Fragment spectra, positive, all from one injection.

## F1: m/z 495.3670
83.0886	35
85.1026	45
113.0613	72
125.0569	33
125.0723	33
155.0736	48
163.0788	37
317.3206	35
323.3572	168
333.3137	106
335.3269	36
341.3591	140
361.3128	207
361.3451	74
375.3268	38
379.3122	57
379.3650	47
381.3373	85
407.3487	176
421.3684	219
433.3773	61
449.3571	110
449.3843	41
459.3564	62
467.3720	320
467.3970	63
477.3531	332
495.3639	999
Mass differences fit CO to 467.3720, C2H2O3 to 421.3684, C6H10O5 to 333.3137. RT = 233 s

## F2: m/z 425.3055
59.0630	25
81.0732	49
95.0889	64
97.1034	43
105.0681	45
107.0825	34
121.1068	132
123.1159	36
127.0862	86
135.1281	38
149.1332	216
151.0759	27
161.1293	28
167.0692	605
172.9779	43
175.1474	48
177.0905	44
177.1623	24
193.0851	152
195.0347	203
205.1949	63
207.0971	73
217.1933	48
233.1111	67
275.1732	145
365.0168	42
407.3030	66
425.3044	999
Ion formula C28H41O3+; adduct and structure open. A better scan would help confirm this. RT = 235 s

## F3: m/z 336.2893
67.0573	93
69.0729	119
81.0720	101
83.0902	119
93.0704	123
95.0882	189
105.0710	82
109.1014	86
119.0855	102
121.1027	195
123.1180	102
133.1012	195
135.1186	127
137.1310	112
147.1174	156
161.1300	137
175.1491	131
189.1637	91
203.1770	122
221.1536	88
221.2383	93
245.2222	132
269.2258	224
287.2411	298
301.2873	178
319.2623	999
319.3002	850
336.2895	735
Ion formula C21H38NO2+; adduct and structure open. A better scan would help confirm this. RT = 240 s

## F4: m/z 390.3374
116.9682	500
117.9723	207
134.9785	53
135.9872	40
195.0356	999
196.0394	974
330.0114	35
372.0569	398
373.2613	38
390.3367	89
Best ion formula, uncertain: C25H44NO2+. Much of the strong signal is not assigned to this ion. RT = 241 s

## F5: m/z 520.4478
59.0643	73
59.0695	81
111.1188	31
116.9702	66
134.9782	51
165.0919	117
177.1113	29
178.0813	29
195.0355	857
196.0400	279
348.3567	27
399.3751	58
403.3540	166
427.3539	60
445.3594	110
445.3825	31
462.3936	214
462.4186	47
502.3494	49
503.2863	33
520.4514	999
Formula candidates: C29H63NO4P+ (41% of fragment height). RT = 242 s

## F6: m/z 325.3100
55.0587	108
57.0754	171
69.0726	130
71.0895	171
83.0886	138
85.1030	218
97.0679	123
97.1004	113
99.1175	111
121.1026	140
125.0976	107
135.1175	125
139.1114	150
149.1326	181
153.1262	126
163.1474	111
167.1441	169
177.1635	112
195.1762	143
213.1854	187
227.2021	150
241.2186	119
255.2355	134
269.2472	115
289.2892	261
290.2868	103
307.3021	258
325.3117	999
Ion formula C21H41O2+; adduct and structure open. RT = 242 s

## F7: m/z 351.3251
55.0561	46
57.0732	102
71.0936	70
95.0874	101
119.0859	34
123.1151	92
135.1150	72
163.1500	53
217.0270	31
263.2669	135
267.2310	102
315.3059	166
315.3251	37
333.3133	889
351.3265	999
Best ion formula, uncertain: C23H43O2+. RT = 242 s

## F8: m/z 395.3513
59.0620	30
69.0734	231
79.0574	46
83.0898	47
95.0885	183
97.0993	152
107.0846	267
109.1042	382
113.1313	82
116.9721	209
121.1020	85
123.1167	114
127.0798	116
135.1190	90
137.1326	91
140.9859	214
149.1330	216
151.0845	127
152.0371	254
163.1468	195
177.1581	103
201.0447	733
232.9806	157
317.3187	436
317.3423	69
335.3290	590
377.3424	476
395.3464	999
Mass differences fit H2O to 377.3424. By mass alone: 149.1330 C11H17+, 137.1326 C10H17+, 123.1167 C9H15+, 121.1020 C9H13+. RT = 243 s

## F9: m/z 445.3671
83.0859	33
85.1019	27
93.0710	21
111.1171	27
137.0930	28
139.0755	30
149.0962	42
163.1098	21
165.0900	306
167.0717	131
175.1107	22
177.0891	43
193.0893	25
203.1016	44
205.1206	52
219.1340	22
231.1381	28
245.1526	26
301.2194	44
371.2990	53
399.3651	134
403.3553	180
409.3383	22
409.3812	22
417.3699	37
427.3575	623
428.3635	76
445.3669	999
Best ion formula, uncertain: C29H49O3+. A better scan would help confirm this. Confidence 0.78. RT = 244 s.
Assigned peaks: 83.0859 C6H11+ | 85.1019 C6H13+ | 111.1171 C8H15+ | 139.0755 C8H11O2+ | 149.0962 C10H13O+ | 231.1381 C15H19O2+ | 245.1526 C16H21O2+ | 399.3651 C28H47O+ loss of CH2O2 | 427.3575 C29H47O2+ loss of H2O | 445.3669 C29H49O3+ precursor

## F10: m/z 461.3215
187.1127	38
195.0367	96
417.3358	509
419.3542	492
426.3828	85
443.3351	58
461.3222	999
Best ion formula, uncertain: C26H46NaO5+. Another ion of the same compound would help confirm this. RT = 244 s

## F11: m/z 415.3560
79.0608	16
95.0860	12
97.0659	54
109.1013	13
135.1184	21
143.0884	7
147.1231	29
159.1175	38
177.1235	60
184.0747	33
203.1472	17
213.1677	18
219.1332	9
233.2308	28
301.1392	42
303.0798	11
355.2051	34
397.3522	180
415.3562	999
Best ion formula, uncertain: C28H47O2+. A better scan would help confirm this. RT = 245 s

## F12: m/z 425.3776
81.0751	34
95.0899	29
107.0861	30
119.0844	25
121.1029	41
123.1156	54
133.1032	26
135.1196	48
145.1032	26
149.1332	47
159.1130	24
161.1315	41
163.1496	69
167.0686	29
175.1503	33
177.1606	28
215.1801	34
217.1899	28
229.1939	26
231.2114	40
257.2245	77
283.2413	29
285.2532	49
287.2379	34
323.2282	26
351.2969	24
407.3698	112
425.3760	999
Ion formula C30H49O+; adduct and structure open. RT = 246 s

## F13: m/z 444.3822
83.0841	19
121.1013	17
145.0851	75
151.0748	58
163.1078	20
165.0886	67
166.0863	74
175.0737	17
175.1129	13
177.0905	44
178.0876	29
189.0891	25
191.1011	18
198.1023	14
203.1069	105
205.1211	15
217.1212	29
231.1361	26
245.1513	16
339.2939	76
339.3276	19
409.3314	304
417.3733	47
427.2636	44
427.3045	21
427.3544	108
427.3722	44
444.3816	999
Best ion formula, uncertain: C29H50NO2+. A better scan would help confirm this. RT = 248 s

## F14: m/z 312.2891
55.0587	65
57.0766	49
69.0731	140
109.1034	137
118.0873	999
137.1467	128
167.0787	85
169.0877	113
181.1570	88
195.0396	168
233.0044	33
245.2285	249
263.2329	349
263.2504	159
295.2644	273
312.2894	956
Ion formula C19H38NO2+; adduct and structure open. RT = 250 s

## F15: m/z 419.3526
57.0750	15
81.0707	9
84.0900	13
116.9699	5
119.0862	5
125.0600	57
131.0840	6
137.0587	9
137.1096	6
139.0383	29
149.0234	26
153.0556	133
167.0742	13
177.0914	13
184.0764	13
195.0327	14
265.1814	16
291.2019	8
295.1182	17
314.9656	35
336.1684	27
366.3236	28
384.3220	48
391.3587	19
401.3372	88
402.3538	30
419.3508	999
Best ion formula, uncertain: C27H47O3+. RT = 250 s

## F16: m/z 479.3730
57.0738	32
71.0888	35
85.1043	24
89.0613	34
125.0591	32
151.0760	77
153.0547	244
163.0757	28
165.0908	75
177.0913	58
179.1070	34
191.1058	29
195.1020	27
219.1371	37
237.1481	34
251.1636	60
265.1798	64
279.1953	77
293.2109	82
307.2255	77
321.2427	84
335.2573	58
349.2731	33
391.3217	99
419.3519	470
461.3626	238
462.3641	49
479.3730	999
Likely formula C29H50O5 ([M+H]+, ion C29H51O5+). Confidence 0.84. RT = 250 s.
Assigned peaks: 125.0591 C7H9O2+ | 151.0760 C9H11O2+ | 153.0547 C8H9O3+ | 163.0757 C10H11O2+ | 165.0908 C10H13O2+ | 177.0913 C11H13O2+ | 179.1070 C11H15O2+ | 195.1020 C11H15O3+ | 219.1371 C14H19O2+ | 237.1481 C14H21O3+ | 251.1636 C15H23O3+ | 265.1798 C16H25O3+ | 279.1953 C17H27O3+ | 293.2109 C18H29O3+ | 307.2255 C19H31O3+ | 321.2427 C20H33O3+ | 335.2573 C21H35O3+ | 349.2731 C22H37O3+ | 391.3217 C25H43O3+ loss of C4H8O2 | 419.3519 C27H47O3+ loss of C2H4O2 | 461.3626 C29H49O4+ loss of H2O | 479.3730 C29H51O5+ precursor

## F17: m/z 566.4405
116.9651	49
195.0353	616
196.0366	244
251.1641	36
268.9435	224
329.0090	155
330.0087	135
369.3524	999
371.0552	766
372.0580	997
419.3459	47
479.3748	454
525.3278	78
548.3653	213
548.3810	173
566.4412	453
Best ion formula, uncertain: C33H60NO6+. A better scan would help confirm this. Much of the strong signal is not assigned to this ion. RT = 251 s

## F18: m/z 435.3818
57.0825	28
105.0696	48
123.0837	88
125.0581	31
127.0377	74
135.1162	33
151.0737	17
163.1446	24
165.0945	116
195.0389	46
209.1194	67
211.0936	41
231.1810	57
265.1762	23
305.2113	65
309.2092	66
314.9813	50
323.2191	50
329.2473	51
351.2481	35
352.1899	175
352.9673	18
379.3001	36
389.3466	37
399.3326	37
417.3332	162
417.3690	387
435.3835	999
Best ion formula, uncertain: C28H51O3+. A better scan would help confirm this. RT = 253 s

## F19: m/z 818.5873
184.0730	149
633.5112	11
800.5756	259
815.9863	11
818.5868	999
Best ion formula, uncertain: C44H85NO10P+. A better scan would help confirm this. RT = 254 s

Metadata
Species named by the depositors: Homo sapiens/Rattus norvegicus
Method: QTOF positive mode
Title: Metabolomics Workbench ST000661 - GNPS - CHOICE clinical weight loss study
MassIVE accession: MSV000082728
